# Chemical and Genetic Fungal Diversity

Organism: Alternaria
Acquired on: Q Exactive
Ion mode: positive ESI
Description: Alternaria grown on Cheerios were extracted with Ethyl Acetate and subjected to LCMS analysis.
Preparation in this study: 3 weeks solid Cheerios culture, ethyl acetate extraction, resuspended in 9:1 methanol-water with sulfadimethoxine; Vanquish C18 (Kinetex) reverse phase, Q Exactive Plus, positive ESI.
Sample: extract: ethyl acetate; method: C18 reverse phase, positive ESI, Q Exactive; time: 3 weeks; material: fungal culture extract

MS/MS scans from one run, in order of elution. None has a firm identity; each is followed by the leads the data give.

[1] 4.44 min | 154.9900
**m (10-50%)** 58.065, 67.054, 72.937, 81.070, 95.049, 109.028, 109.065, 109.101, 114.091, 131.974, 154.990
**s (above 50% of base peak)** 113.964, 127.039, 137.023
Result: Reads as iron adduct ion (FeC4H7N2O+).

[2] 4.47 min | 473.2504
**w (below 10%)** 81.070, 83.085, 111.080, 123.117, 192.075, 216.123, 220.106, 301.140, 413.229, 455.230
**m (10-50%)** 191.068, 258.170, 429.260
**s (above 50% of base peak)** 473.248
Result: Neutral losses: CO2 to 429.260, C2H4O2 to 413.229. Low-mass fragments fit 123.117 C9H15+, 111.080 C7H11O+, 83.085 C6H11+, 81.070 C6H9+. No confident formula. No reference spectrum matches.

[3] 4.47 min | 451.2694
**m (10-50%)** 85.065 [C5H9O+]
**s (above 50% of base peak)** 81.070 [C6H9+], 93.070 [C7H9+], 95.085 [C7H11+], 105.070 [C8H9+], 107.085 [C8H11+], 119.085 [C9H11+], 121.101, 133.101 [C10H13+], 135.117 [C10H15+], 161.132 [C12H17+], 415.247 [C25H35O5+ loss of 2 H2O], 433.258 [C25H37O6+ loss of H2O], 451.267 [C25H39O7+ precursor]
Result: C25H39O7+; most likely C25H38O7 as [M+H]+. No structure assigned.

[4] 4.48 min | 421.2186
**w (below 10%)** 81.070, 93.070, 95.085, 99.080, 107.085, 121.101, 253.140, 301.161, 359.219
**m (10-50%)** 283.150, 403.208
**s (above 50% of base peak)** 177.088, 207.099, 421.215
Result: Neutral losses: H2O to 403.208. Tentative formulas, best first: C21H34NaO7+ 0.57. The first would be C21H34O7 as [M+Na]+. Assuming C21H34NaO7+: fragments: 403.208 C21H32NaO6+, 359.219 C20H32NaO4+, 283.150 C13H24NaO5+, 253.140 C12H22NaO4+, 207.099 C10H16NaO3+, 177.088 C9H14NaO2+, 107.085 C8H11+, 99.080 C6H11O+, 95.085 C7H11+, 93.070 C7H9+, 81.070 C6H9+. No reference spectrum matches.

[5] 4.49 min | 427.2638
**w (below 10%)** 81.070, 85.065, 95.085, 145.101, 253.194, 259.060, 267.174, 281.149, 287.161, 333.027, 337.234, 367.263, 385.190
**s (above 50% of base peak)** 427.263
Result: Low-mass fragments fit 145.101 C11H13+, 95.085 C7H11+, 85.065 C5H9O+, 81.070 C6H9+. No confident formula. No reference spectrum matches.

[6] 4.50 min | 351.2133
**w (below 10%)** 81.070 [C6H9+], 93.070 [C7H9+], 95.085 [C7H11+], 101.060 [C5H9O2+], 107.085 [C8H11+], 109.101 [C8H13+], 119.085 [C9H11+], 121.101, 133.101 [C10H13+], 147.117 [C11H15+], 159.117 [C12H15+], 173.132 [C13H17+], 293.226
**s (above 50% of base peak)** 351.213 [C18H32NaO5+ precursor]
Result: Tentative composition C18H32NaO5+. Another ion of the same compound would help confirm this.

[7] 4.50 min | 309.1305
**w (below 10%)** 81.070 [C6H9+], 93.070 [C7H9+], 95.085 [C7H11+], 107.085 [C8H11+], 109.065 [C7H9O+], 123.080 [C8H11O+], 203.106 [C13H15O2+], 226.951, 253.998, 273.185, 291.197
**m (10-50%)** 212.971, 230.982
**s (above 50% of base peak)** 309.130 [C14H22NaO6+ precursor]
Result: Tentative composition C14H22NaO6+. A better scan would help confirm this.

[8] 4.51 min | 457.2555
**m (10-50%)** 71.086 [C5H11+], 81.070 [C6H9+], 95.085 [C7H11+], 121.101, 173.096 [C12H13O+], 192.075, 215.082, 223.112 [C16H15O+], 251.106 [C17H15O2+], 265.158, 403.263, 421.274
**s (above 50% of base peak)** 191.068 [C9H12NaO3+], 283.143
Result: Tentative composition C25H38NaO6+.

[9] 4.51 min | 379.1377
**w (below 10%)** 284.153, 333.027
**m (10-50%)** 123.044 [C7H7O2+], 151.075 [C9H11O2+], 163.073, 177.088, 178.092, 193.086 [C11H13O3+], 207.099, 208.102, 235.096 [C13H15O4+], 343.189, 361.197
**s (above 50% of base peak)** 127.039 [C6H7O3+]
Result: Tentative composition C19H23O8+.

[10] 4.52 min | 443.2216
**w (below 10%)** 59.049 [C3H7O+], 177.088, 207.099, 294.116 [C10H17N5NaO4+], 337.159 [C12H22N6NaO4+], 349.159, 351.175 [C13H24N6NaO4+ loss of C3H8O3], 382.188, 383.201 [C14H28N6NaO5+ loss of C2H4O2], 414.214, 425.264
**m (10-50%)** 381.185 [C14H26N6NaO5+ loss of C2H6O2], 413.211 [C15H30N6NaO6+ loss of CH2O]
**s (above 50% of base peak)** 443.222 [C16H32N6NaO7+ precursor]
Result: [M+Na]+ of C16H32N6O7; a weak lead is COCOCN(COC)c1nc(N(COC)COC)nc(N(COC)COC)n1 or something close to it.
Candidates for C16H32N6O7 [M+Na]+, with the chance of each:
- COCOCN(COC)c1nc(N(COC)COC)nc(N(COC)COC)n1: 0.20
- COCN(COC)c1nc(N(COC)COC)nc(N(COC)COCCO)n1 (in silico): 0.04
- none of these: 0.76

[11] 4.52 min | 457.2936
**m (10-50%)** 69.070 [C5H9+], 71.085 [C5H11+], 81.070 [C6H9+], 95.085 [C7H11+], 109.101 [C8H13+], 121.101, 192.075, 215.081, 251.106 [C17H15O2+], 265.158 [C19H21O+], 403.263 [C28H35O2+ loss of 3 H2O], 421.274 [C28H37O3+ loss of 2 H2O]
**s (above 50% of base peak)** 191.068, 283.143
Result: Tentative composition C28H41O5+.

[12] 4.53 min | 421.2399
**w (below 10%)** 81.070, 95.085, 178.092, 193.120, 208.102, 223.130, 253.140, 284.154, 301.161 [C11H21N6O4+], 329.192 [C13H25N6O4+ loss of C3H8O3], 359.203
**m (10-50%)** 283.151
**s (above 50% of base peak)** 177.088 [C7H9N6+], 207.099 [C8H11N6O+]
Result: Likely COCOCN(COC)c1nc(N(COC)COC)nc(N(COC)COC)n1 (C16H32N6O7, [M+H]+). Likely class: Organonitrogen compounds.
Candidates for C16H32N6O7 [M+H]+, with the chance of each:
- COCOCN(COC)c1nc(N(COC)COC)nc(N(COC)COC)n1: 0.76
- none of these: 0.24

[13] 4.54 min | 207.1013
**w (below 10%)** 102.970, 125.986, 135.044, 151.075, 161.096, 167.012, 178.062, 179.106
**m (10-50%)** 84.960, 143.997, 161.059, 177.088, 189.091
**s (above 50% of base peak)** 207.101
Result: Neutral losses: H2O to 189.091, CO to 179.106, CH2O2 to 161.096, C2H6O to 161.059. No confident formula. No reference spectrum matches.

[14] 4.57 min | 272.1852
**m (10-50%)** 62.060 [C2H8NO+], 81.070 [C6H9+], 95.085 [C7H11+], 119.085 [C9H11+], 133.101 [C10H13+], 147.117 [C11H15+], 157.097, 193.122 [C12H17O2+ loss of C2H9NO2], 225.160, 227.142, 255.138, 272.188 [C14H26NO4+ precursor]
**s (above 50% of base peak)** 236.164 [C14H22NO2+ loss of 2 H2O], 254.175 [C14H24NO3+ loss of H2O]
Result: Tentatively the lipid NAE 12:2;O2 (C14H25NO4, [M+H]+).

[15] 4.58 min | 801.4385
**w (below 10%)** 248.170, 401.194, 438.218
**m (10-50%)** 247.166 [C14H24NaO2+], 388.217, 437.215
**s (above 50% of base peak)** 387.213 [C21H32NaO5+]
Result: Tentative composition C42H66NaO13+. Another ion of the same compound would help confirm this.

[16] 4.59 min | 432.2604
**m (10-50%)** 58.065 [C3H8N+], 81.070 [C6H9+], 95.085 [C7H11+], 107.085 [C8H11+], 121.101, 147.117 [C11H15+], 157.101 [C12H13+], 175.112 [C12H15O+], 272.209, 312.170 [C18H22N3O2+], 413.299
**s (above 50% of base peak)** 253.195 [C19H25+], 271.205 [C19H27O+], 415.232 [C22H31N4O4+ loss of NH3]
Result: Tentative composition C22H34N5O4+. A better scan would help confirm this.

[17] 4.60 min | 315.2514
**m (10-50%)** 67.054 [C5H7+], 95.049 [C6H7O+], 109.101 [C8H13+], 119.085 [C9H11+], 121.101, 133.101 [C10H13+], 141.054 [C7H9O3+], 175.148, 297.185
**s (above 50% of base peak)** 81.070 [C6H9+], 95.085 [C7H11+], 149.060, 221.117, 279.231 [C18H31O2+ loss of 2 H2O]
Result: C18H35O4+; most likely C18H34O4 as [M+H]+. No structure assigned.

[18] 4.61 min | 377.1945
**m (10-50%)** 81.070 [C6H9+], 95.085 [C7H11+], 119.086 [C9H11+], 145.101 [C11H13+], 150.055, 163.073, 173.132 [C13H17+], 185.132 [C14H17+], 187.148 [C14H19+], 203.143 [C14H19O+], 221.153 [C14H21O2+], 341.174 [C21H25O4+ loss of 2 H2O]
**s (above 50% of base peak)** 177.088, 207.099
Result: C21H29O6+; most likely C21H28O6 as [M+H]+. No structure assigned. A better scan would help confirm this.

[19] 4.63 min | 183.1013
**w (below 10%)** 72.081, 93.070 [C7H9+ loss of C3H6O3], 95.049 [C6H7O+ loss of C4H8O2], 95.085 [C7H11+ loss of C3H4O3], 111.044 [C6H7O2+ loss of C4H8O], 113.963, 123.080 [C8H11O+ loss of C2H4O2], 137.096 [C9H13O+ loss of CH2O2], 167.070 [C9H11O3+ loss of CH4]
**m (10-50%)** 123.044 [C7H7O2+ loss of C3H8O], 125.060 [C7H9O2+ loss of C3H6O], 139.075 [C8H11O2+ loss of C2H4O], 165.091 [C10H13O2+ loss of H2O]
**s (above 50% of base peak)** 183.101 [C10H15O3+ precursor]
Result: C10H15O3+; most likely C10H14O3 as [M+H]+. No structure assigned.

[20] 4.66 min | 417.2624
**m (10-50%)** 58.065, 81.070 [C6H9+], 93.070 [C7H9+], 95.085 [C7H11+], 107.085 [C8H11+], 115.086, 119.085 [C9H11+], 121.101, 133.101 [C10H13+], 238.154, 304.165, 399.254 [C25H35O4+ loss of H2O]
**s (above 50% of base peak)** 134.096, 143.081
Result: The ion is C25H37O5+. A better scan would help confirm this.

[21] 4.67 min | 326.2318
**s (above 50% of base peak)** 81.070 [C6H9+], 93.070 [C7H9+], 95.085 [C7H11+], 107.085 [C8H11+], 119.085 [C9H11+], 121.101, 135.117 [C10H15+], 137.059 [C8H9O2+], 145.101 [C11H13+], 149.132 [C11H17+], 159.117 [C12H15+], 180.084, 273.185 [C18H25O2+ loss of 2 H2O + NH3], 309.208
Result: C18H32NO4+; most likely C18H28O4 as [M+NH4]+. No structure assigned.

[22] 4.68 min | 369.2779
**m (10-50%)** 81.070 [C6H9+], 93.070 [C7H9+], 95.085 [C7H11+], 107.085 [C8H11+], 109.101 [C8H13+], 119.085 [C9H11+], 121.101, 133.101 [C10H13+], 135.117 [C10H15+], 161.132 [C12H17+], 163.036, 351.268 [C25H35O+ loss of H2O]
**s (above 50% of base peak)** 229.156, 369.276 [C25H37O2+ precursor]
Result: The ion is C25H37O2+.

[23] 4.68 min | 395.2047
**m (10-50%)** 81.070 [C6H9+], 83.049 [C5H7O+], 95.085 [C7H11+], 105.070 [C8H9+], 147.117 [C11H15+], 203.143 [C14H19O+], 221.153 [C14H21O2+], 313.180 [C20H25O3+ loss of CH6O4], 359.185 [C21H27O5+ loss of 2 H2O]
**s (above 50% of base peak)** 111.044 [C6H7O2+], 159.117 [C12H15+], 161.132 [C12H17+], 219.138 [C14H19O2+], 253.195 [C19H25+]
Result: Tentative composition C21H31O7+.

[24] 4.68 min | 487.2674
**w (below 10%)** 81.070 [C6H9+], 95.085 [C7H11+], 107.085 [C8H11+], 121.101, 123.117 [C9H15+], 137.096 [C9H13O+], 192.075, 211.133 [C12H19O3+], 244.154
**m (10-50%)** 99.080 [C6H11O+], 109.101 [C8H13+], 191.068, 469.258 [C28H37O6+ loss of H2O]
**s (above 50% of base peak)** 487.267 [C28H39O7+ precursor]
Result: The ion is C28H39O7+. A better scan would help confirm this.
Candidates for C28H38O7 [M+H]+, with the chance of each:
- Bongkrek acid, COC(CC=CC=CCCC=CCC(C)C=CC(=CC(=O)O)CC(=O)O)C(C)=CC=C(C)C(=O)O: 0.13
- none of these: 0.87

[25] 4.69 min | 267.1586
**m (10-50%)** 81.070 [C6H9+], 93.070 [C7H9+], 95.085 [C7H11+], 105.070 [C8H9+], 109.101 [C8H13+], 139.039 [C7H7O3+], 161.132 [C12H17+], 185.132 [C14H17+ loss of CH6O4], 207.101 [C12H15O3+ loss of C3H8O], 231.173
**s (above 50% of base peak)** 159.117 [C12H15+], 203.143 [C14H19O+ loss of CH2O2 + H2O], 231.138 [C15H19O2+ loss of 2 H2O], 249.185
Result: C15H23O4+; most likely C15H22O4 as [M+H]+. No structure assigned.

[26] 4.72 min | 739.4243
**w (below 10%)** 85.065 [C5H9O+], 113.060 [C6H9O2+], 127.039 [C6H7O3+], 254.198, 579.316 [C31H47O10+]
**m (10-50%)** 71.049 [C4H7O+], 129.054 [C6H9O3+], 147.065 [C6H11O4+], 147.117 [C11H15+], 157.101 [C12H13+], 271.205 [C19H27O+], 721.414 [C39H61O12+ loss of H2O]
**s (above 50% of base peak)** 85.028 [C4H5O2+], 253.195 [C19H25+]
Result: [M+H]+ of C39H62O13; a weak lead is CC1OC(OC2C(OC3CCC4(C)C(=CCC5C4CCC4(C)C5CC5OC6(CCC(CO)CO6)C(C)C54)C3)OC(CO)C(O)C2O)C(O)C(O)C1O or something close to it. Likely class: Steroids and steroid derivatives.

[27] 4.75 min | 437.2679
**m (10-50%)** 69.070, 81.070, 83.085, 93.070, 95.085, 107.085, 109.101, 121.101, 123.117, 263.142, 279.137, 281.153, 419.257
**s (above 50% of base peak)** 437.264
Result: Neutral losses: H2O to 419.257. Low-mass fragments fit 123.117 C9H15+, 109.101 C8H13+, 107.085 C8H11+, 95.085 C7H11+, 93.070 C7H9+, 83.085 C6H11+, 81.070 C6H9+, 69.070 C5H9+. No confident formula. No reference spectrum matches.

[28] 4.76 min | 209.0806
**w (below 10%)** 81.070, 120.081, 139.075 [C8H11O2+ loss of C3H2O2], 143.997, 151.039 [C8H7O3+ loss of C3H6O], 167.070 [C9H11O3+ loss of C2H2O], 167.106, 192.074
**m (10-50%)** 84.960, 154.050, 163.075 [C10H11O2+ loss of CH2O2], 181.086 [C10H13O3+ loss of CO]
**s (above 50% of base peak)** 191.070 [C11H11O3+ loss of H2O], 209.080 [C11H13O4+ precursor]
Result: C11H13O4+; most likely C11H12O4 as [M+H]+. No structure assigned.
Candidates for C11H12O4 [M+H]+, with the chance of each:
- 6-Methoxymellein, COc1cc(O)c2c(c1)CC(C)OC2=O: 0.06
- Monaschromone, Cc1c(O)cc2c(c1O)C(=O)OC(C)C2: 0.04
- 2,4-dihydroxy-3-methyl-6-(2-oxopropyl)benzaldehyde, CC(=O)Cc1cc(O)c(C)c(O)c1C=O: 0.03
- none of these: 0.87

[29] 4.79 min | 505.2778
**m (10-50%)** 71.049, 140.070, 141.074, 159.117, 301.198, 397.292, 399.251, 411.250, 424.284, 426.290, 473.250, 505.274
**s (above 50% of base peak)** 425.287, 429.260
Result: Tentative composition C28H41O8+. A better scan would help confirm this.
